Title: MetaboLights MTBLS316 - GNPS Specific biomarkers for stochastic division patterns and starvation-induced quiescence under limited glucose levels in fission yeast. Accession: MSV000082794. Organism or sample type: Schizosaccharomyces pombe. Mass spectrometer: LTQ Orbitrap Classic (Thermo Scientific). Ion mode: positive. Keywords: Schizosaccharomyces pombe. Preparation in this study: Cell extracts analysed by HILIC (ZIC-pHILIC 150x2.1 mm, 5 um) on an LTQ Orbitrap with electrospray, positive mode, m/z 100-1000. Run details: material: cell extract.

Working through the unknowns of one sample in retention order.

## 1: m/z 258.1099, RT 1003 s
104.1067 100 C5H14NO+ (loss of C3H7O5P)
110.0057 11
197.0633 12
Best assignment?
Ion formula probably C8H21NO6P+. Class: Glycerophospholipids. Estimated probability 0.75.

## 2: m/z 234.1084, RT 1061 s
99.0551 22 C4H7N2O+ (loss of C4H9NO4)
102.0659 100 C3H8N3O+ (loss of C5H8O4)
110.0063 14
112.9082 5
127.0501 78 C5H7N2O2+ (loss of C3H9NO3)
139.9290 5
152.9975 6
169.0608 10 C7H9N2O3+ (loss of CH7NO2)
197.0607 11
205.0642 5
Identity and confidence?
Ion C8H16N3O5+, likely [M+H]+ of C8H15N3O5; structure open. Estimated probability 0.85.

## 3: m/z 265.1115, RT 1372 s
100.0357 5
110.0059 13 C5H4NS+ (loss of C7H13N3O)
122.0711 100 C6H8N3+ (loss of C6H9NOS)
144.0476 72 C6H10NOS+ (loss of C6H7N3)
197.0568 13
Which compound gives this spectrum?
Ion formula probably C12H17N4OS+. Class: Diazines. Estimated probability 0.83.

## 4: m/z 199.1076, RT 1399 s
59.9109 5
67.9355 5
72.9555 5
85.0528 5
89.9169 5
110.0063 12
143.1236 5
169.0971 100 C8H13N2O2+ (loss of CH2O)
197.0540 13
199.1084 8 C9H15N2O3+ (precursor)
What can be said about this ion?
Ion formula probably C9H15N2O3+. Estimated probability 0.51.

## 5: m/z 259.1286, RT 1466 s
106.9672 5
110.0066 14
140.0937 6
141.1024 6 C7H13N2O+ (loss of C4H6O4)
150.9681 5
169.0971 100 C8H13N2O2+ (loss of C3H6O3)
197.0551 16
223.1076 9 C11H15N2O3+ (loss of 2 H2O)
229.1180 11 C10H17N2O4+ (loss of CH2O)
242.9139 5
Best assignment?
Ion formula probably C11H19N2O5+. Estimated probability 0.74.

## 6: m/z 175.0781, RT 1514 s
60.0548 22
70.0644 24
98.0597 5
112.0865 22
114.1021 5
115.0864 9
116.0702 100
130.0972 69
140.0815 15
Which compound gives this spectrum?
Low-mass fragments fit 115.0864 C5H11N2O+.

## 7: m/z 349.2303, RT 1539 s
110.0062 15
111.9714 5
139.0471 5
145.0882 5
157.1060 6
175.1188 100 C6H15N4O2+ (loss of C6H14N4O2)
197.0502 13
Annotation?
Ion formula probably C12H29N8O4+. Another ion of the same compound would help confirm this. Estimated probability 0.73.

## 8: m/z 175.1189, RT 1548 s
52.9468 7
60.0549 9
70.0647 13 C4H8N+ (loss of C2H7N3O2)
93.0829 7
110.0061 17
112.0867 11 C5H10N3+ (loss of CH5NO2)
116.0706 100 C5H10NO2+ (loss of CH5N3)
130.0976 74 C5H12N3O+ (loss of CH3NO)
140.0828 9
175.1191 23 C6H15N4O2+ (precursor)
What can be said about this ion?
[M+H]+ of C6H14N4O2; best candidate, uncertain: Arginine, NC(N)=NCCCC(N)C(=O)O. Estimated probability 0.57.
Chance of each structure for C6H14N4O2 [M+H]+: Arginine, NC(N)=NCCCC(N)C(=O)O: 57%; [1-amino-4-(diaminomethylideneamino)butyl] formate, NC(N)=NCCCC(N)OC=O: 4%; 3-amino-5-(diaminomethylideneamino)pentanoic acid, N=C(N)NCCC(N)CC(=O)O: 3%; something else: 36%
